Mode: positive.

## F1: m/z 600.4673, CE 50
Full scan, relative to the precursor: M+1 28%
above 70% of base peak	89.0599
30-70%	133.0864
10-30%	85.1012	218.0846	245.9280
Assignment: Tentatively Polidocanol, CCCCCCCCCCCCOCCOCCOCCOCCOCCOCCOCCOCCOCCO or a related isomer (C30H62O10, [M+NH4]+). Likely class: Organooxygen compounds. Elutes at 46 s.
Chance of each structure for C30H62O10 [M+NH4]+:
Polidocanol, CCCCCCCCCCCCOCCOCCOCCOCCOCCOCCOCCOCCOCCO: 0.69
CCCCCCOCCOCCOCCOCCOCCOCCOCCOCCOCCOCCCCCC: 0.05
something else: 0.26
Peak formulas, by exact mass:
85.1012 = C6H13+
89.0599 = C4H9O2+
133.0864 = C6H13O3+

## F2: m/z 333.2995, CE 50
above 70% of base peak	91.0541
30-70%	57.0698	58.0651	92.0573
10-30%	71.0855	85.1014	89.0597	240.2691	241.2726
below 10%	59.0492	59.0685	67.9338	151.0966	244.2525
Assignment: Tentatively 2-[2-(2-tridecoxyethoxy)ethoxy]ethanol, CCCCCCCCCCCCCOCCOCCOCCO or a related isomer (C19H40O4, [M+H]+). The spectrum may be mixed. Elutes at 46 s.
Chance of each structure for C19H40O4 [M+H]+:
2-[2-(2-tridecoxyethoxy)ethoxy]ethanol, CCCCCCCCCCCCCOCCOCCOCCO: 0.52
2-[2-[2-(11-methyldodecoxy)ethoxy]ethoxy]ethanol, CC(C)CCCCCCCCCCOCCOCCOCCO: 0.03
something else: 0.45
Peak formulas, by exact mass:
57.0698 = C4H9+
59.0492 = C3H7O+
71.0855 = C5H11+
85.1014 = C6H13+
91.0541 = C7H7+
151.0966 = C6H15O4+

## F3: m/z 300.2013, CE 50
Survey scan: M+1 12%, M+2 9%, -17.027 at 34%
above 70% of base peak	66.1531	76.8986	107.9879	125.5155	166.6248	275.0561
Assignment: Best ion formula, uncertain: C12H30NO7+. This scan alone may not settle the call. Some main peaks are unassigned, so the spectrum may be mixed. Elutes at 46 s.

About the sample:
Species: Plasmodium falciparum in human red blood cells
Mass spectrometer: Thermo Orbitrap Exploris 240
Sample: time: 8 h; dose: 41 µM; health: infected; strain: PfD7-GFP; material: red blood cells; chromatography: HILIC; Atlantis Premier BEH Z-HILIC (100 x 2.1mm, 1.7um)
Dataset: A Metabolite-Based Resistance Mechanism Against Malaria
